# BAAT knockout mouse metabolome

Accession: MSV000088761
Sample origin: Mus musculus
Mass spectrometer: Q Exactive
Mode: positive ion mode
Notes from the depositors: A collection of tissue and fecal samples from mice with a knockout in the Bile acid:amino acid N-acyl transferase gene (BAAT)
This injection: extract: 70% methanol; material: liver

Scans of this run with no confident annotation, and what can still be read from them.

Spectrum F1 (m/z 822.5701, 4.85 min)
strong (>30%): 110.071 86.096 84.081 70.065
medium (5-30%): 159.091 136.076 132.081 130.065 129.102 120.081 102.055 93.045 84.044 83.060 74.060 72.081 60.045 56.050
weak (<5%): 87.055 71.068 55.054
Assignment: Low-mass fragments fit 159.091 C10H11N2+, 136.076 C8H10NO+, 132.081 C9H10N+, 130.065 C9H8N+, 110.071 C5H8N3+, 102.055 C4H8NO2+, 93.045 C5H5N2+, 86.096 C5H12N+, 84.081 C5H10N+, 84.044 C4H6NO+, 83.060 C4H7N2+, 74.060 C3H8NO+, 72.081 C4H10N+, 70.065 C4H8N+, 60.045 C2H6NO+, 56.050 C3H6N+. Often a marker: 110.071 (histidine immonium), 86.096 (leucine or isoleucine immonium), 84.081 (lysine or pipecolate immonium); isomers are possible. No confident formula. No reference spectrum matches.

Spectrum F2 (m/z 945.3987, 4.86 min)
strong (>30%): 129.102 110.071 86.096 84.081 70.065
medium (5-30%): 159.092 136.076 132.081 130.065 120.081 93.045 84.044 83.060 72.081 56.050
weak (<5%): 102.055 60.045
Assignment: Low-mass fragments fit 159.092 C10H11N2+, 136.076 C8H10NO+, 132.081 C9H10N+, 130.065 C9H8N+, 110.071 C5H8N3+, 93.045 C5H5N2+, 86.096 C5H12N+, 84.081 C5H10N+, 84.044 C4H6NO+, 83.060 C4H7N2+, 72.081 C4H10N+, 70.065 C4H8N+, 56.050 C3H6N+. Often a marker: 110.071 (histidine immonium), 86.096 (leucine or isoleucine immonium), 84.081 (lysine or pipecolate immonium); isomers are possible. No confident formula. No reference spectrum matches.

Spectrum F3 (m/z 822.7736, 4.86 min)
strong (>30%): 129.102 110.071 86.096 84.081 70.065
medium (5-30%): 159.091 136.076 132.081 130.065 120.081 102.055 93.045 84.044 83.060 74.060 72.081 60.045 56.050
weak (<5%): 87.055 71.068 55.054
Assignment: Low-mass fragments fit 159.091 C10H11N2+, 136.076 C8H10NO+, 132.081 C9H10N+, 130.065 C9H8N+, 110.071 C5H8N3+, 102.055 C4H8NO2+, 93.045 C5H5N2+, 86.096 C5H12N+, 84.081 C5H10N+, 84.044 C4H6NO+, 83.060 C4H7N2+, 74.060 C3H8NO+, 72.081 C4H10N+, 70.065 C4H8N+, 60.045 C2H6NO+, 56.050 C3H6N+. Often a marker: 136.076 (tyrosine immonium), 110.071 (histidine immonium), 86.096 (leucine or isoleucine immonium); isomers are possible. No confident formula. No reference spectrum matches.
